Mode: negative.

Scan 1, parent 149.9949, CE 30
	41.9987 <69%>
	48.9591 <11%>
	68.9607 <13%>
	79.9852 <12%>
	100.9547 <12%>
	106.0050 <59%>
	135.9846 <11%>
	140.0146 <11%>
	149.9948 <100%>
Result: Tentative composition C5N3O3-. Eluted at 354 s.

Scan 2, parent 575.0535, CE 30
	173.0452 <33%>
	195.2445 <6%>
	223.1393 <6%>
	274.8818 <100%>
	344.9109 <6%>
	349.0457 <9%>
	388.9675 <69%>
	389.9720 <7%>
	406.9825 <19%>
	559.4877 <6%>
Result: Likely inorganic or metal-containing ion. Confidence 0.80. The spectrum may be mixed. Eluted at 354 s.

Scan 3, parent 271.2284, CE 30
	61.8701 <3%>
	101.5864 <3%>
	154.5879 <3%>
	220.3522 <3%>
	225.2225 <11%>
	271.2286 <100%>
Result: Ion formula C16H31O3-; adduct and structure open. This scan alone may not settle the call. Eluted at 355 s.

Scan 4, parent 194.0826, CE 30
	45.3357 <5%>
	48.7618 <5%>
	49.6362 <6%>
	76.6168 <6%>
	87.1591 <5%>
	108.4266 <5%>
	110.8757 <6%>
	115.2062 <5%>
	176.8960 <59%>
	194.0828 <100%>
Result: Tentative composition C10H12NO3-. This scan alone may not settle the call. Eluted at 355 s.

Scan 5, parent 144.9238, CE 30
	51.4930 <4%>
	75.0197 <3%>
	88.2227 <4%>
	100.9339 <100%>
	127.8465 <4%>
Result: Likely inorganic or metal-containing ion. This scan alone may not settle the call. Confidence 0.78. Eluted at 357 s.

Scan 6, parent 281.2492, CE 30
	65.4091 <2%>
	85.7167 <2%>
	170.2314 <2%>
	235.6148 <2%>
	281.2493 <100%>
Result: Ion formula C18H33O2-; adduct and structure open. This scan alone may not settle the call. Eluted at 359 s.

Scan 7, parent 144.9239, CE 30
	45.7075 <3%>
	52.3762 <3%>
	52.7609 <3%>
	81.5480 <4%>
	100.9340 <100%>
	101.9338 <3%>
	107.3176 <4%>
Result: Likely inorganic or metal-containing ion. This scan alone may not settle the call. Confidence 0.78. Eluted at 361 s.

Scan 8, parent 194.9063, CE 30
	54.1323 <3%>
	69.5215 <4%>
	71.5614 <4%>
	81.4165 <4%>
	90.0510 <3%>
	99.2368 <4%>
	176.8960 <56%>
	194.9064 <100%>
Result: Likely inorganic or metal-containing ion. This scan alone may not settle the call. Confidence 0.78. Eluted at 362 s.

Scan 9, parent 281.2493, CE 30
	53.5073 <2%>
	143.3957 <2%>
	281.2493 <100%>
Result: Ion formula C18H33O2-; adduct and structure open. This scan alone may not settle the call. Eluted at 363 s.

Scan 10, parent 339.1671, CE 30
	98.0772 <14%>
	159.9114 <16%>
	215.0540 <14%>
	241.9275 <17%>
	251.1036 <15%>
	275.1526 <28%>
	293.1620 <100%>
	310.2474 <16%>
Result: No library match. Formula candidates: C14H27O9- 0.56. Mass differences fit CH2O2 to 293.1620. Eluted at 363 s.

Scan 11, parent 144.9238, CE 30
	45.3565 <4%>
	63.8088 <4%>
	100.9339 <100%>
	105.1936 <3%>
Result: Likely inorganic or metal-containing ion. This scan alone may not settle the call. Confidence 0.78. Eluted at 366 s.

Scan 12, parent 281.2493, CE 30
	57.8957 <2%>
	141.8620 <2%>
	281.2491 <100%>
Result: Ion formula C18H33O2-; adduct and structure open. This scan alone may not settle the call. Eluted at 367 s.

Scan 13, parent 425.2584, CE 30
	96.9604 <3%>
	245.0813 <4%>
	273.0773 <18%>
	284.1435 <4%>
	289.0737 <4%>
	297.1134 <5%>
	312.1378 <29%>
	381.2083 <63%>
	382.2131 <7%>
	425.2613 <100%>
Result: Tentative composition C20H41O7S-. This scan alone may not settle the call. The spectrum may be mixed. Eluted at 370 s.

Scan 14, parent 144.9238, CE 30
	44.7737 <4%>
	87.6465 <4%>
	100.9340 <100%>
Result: Likely inorganic or metal-containing ion. This scan alone may not settle the call. Confidence 0.78. Eluted at 370 s.

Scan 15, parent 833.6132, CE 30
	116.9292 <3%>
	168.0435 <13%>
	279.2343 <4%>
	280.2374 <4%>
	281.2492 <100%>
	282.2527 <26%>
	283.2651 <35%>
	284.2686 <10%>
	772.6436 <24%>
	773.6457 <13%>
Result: Lipid PC 36:1 (C44H86NO8P, [M+HCOO]-); chains and positions are not fixed. What was isolated is the M+1 isotope of that ion. Confidence 0.91. Eluted at 373 s.

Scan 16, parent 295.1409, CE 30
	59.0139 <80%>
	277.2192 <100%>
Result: Tentative composition C12H23O8-. This scan alone may not settle the call. Eluted at 373 s.

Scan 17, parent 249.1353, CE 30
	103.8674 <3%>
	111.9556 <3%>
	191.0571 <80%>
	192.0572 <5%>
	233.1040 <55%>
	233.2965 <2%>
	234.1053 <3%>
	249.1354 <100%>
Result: Tentative composition C11H21O6-. This ion alone may not settle the call. Confidence 0.79. Eluted at 373 s.

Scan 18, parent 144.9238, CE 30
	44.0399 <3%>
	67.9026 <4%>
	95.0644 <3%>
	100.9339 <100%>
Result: Likely inorganic or metal-containing ion. Confidence 0.65. Eluted at 375 s.

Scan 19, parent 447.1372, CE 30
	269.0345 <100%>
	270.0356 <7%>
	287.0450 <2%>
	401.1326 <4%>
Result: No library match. Formula candidates: C16H23N4O11- 0.11. Eluted at 380 s.

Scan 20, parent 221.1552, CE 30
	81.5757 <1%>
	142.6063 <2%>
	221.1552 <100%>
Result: Tentative composition C14H21O2-. This scan alone may not settle the call. Eluted at 387 s.

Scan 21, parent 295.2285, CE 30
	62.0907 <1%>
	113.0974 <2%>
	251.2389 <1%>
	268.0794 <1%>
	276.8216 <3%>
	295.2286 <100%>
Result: Ion formula C18H31O3-; adduct and structure open. Eluted at 391 s.

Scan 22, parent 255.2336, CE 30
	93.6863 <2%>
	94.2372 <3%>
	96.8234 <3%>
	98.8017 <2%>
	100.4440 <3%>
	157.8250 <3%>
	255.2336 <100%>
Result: Ion formula C16H31O2-; adduct and structure open. This scan alone may not settle the call. Eluted at 392 s.

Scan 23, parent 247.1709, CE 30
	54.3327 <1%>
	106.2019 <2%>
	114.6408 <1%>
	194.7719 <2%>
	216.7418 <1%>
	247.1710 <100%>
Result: Tentative composition C16H23O2-. This ion alone may not settle the call. Eluted at 392 s.

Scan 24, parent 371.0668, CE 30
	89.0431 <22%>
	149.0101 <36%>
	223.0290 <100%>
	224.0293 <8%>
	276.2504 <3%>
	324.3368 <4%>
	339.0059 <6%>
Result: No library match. Formula candidates: C15H20N2O3PS2- 0.18. Eluted at 396 s.

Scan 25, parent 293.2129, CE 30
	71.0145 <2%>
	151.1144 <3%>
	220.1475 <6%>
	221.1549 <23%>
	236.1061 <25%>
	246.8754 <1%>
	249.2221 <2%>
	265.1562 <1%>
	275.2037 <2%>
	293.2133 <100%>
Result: Ion C18H29O3-, likely [M-H]- of C18H30O3; structure open. Confidence 0.96. Eluted at 399 s.

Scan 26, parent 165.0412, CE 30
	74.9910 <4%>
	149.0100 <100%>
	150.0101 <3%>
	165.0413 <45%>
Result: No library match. Formula candidates: C6H13OS2- 0.58. If right, neutral C6H14OS2, [M-H]-. Assuming C6H13OS2-: fragments: 149.0100 C5H9OS2-, 74.9910 C2H3OS-. Eluted at 402 s.

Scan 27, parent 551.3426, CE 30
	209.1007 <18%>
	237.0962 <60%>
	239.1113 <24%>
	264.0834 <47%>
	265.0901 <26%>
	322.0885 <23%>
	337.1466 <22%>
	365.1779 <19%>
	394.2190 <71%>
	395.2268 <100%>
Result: Ion C31H51O6S-, likely [M-H]- of C31H52O6S; structure open. Confidence 0.79. Eluted at 407 s.

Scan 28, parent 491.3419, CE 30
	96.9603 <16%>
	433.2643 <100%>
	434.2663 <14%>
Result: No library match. Formula candidates: C29H48ClN2O2- 0.28. The spectrum may be mixed. Eluted at 408 s.

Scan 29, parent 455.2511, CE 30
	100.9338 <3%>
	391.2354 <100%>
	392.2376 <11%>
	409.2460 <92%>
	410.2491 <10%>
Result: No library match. Formula candidates: C20H39O11- 0.89. Assuming C20H39O11-: fragments: 409.2460 C19H37O9-, 391.2354 C19H35O8-. Mass differences fit CH2O2 to 409.2460, CH2O2 + H2O to 391.2354. Eluted at 409 s.

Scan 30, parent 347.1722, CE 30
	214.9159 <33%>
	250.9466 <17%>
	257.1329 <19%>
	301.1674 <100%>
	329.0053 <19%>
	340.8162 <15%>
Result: Tentative composition C16H27O8-. Eluted at 409 s.

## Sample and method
Instrument: Thermo Orbitrap Exploris 120
Study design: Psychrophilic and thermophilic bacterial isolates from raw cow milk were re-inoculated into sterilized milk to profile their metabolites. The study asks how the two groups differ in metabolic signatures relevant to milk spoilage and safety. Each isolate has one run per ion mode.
Strain: isolate CR2
Treatment: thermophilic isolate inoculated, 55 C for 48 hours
Method: negative ion mode
Material: sterilized milk culture
Group: thermophile
Study: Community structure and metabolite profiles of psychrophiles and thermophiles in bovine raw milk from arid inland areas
